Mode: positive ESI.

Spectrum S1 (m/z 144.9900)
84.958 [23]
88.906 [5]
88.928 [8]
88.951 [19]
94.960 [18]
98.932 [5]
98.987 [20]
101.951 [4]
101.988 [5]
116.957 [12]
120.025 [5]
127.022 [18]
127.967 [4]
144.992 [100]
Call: Reads as inorganic or metal-containing ion. A better scan would help confirm this. Retention 1282 s.

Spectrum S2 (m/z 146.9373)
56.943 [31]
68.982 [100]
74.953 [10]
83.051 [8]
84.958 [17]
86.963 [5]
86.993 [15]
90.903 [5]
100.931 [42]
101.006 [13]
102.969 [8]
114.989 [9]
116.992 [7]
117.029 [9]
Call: Reads as inorganic or metal-containing ion. Retention 1305 s.

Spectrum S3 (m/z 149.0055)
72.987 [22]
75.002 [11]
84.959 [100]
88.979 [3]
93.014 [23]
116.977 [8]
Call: Reads as inorganic or metal-containing ion. Retention 1316 s.

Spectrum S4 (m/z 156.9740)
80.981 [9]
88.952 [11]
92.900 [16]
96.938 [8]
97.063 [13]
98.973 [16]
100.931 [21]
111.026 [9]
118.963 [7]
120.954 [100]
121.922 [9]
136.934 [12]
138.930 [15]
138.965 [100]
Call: Reads as inorganic or metal-containing ion. Retention 1313 s.

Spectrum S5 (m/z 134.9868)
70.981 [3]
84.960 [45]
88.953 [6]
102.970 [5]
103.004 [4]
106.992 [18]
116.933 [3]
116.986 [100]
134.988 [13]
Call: Reads as inorganic or metal-containing ion. Retention 1301 s.

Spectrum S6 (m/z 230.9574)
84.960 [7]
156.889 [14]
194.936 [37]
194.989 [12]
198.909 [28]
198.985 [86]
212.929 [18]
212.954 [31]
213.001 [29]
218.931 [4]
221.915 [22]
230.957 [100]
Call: Reads as inorganic or metal-containing ion. A better scan would help confirm this. Retention 1284 s.

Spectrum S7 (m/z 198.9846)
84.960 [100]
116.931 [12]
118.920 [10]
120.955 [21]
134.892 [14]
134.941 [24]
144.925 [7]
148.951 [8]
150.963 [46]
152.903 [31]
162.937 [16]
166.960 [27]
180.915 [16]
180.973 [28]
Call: Reads as inorganic or metal-containing ion. Retention 1295 s.

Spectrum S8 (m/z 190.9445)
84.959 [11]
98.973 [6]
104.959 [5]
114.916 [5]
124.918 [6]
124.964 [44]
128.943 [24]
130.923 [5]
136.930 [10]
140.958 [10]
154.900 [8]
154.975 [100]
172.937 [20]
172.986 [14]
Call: Reads as inorganic or metal-containing ion. Retention 1321 s.

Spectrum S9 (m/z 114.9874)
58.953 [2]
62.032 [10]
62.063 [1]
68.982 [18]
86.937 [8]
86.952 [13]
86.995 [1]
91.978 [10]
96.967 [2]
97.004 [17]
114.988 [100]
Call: Reads as inorganic or metal-containing ion. A better scan would help confirm this. Retention 1294 s.

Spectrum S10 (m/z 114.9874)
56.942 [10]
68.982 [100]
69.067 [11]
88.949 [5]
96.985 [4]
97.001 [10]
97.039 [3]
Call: Reads as inorganic or metal-containing ion. Retention 1326 s.

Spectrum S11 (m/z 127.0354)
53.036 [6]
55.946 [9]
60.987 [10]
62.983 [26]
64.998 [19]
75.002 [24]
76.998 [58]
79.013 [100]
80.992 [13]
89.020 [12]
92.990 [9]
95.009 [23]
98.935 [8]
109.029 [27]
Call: Reads as magnesium adduct ion (MgC3H7N2O2+). Retention 1286 s.

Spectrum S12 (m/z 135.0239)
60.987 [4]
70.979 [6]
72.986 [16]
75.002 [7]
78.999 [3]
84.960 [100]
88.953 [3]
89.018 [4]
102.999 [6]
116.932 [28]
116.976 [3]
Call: Reads as inorganic or metal-containing ion. Retention 1296 s.

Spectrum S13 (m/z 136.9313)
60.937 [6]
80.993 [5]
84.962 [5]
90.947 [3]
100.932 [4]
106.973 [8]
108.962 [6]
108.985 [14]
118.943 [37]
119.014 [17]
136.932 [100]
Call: Reads as inorganic or metal-containing ion. Retention 1330 s.

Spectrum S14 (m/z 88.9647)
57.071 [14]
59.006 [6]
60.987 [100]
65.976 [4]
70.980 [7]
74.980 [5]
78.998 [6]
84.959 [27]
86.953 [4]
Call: Reads as inorganic or metal-containing ion. Retention 1297 s.

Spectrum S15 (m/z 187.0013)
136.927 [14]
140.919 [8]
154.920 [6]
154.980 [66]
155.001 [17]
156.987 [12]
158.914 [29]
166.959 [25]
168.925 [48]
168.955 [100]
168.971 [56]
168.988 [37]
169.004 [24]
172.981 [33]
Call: Reads as inorganic or metal-containing ion. A better scan would help confirm this. Retention 1280 s.

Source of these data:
MS platform: 6545 Q-TOF LC/MS
Preparation in this study: BALF extracted with chloroform-methanol-water (1:3:1); LC-MS/MS on Agilent 6545 Q-TOF, Poroshell 120 SB-C18 column (2.1x100 mm, 2.7 um), positive mode.
Run details: run type: pooled QC
Study: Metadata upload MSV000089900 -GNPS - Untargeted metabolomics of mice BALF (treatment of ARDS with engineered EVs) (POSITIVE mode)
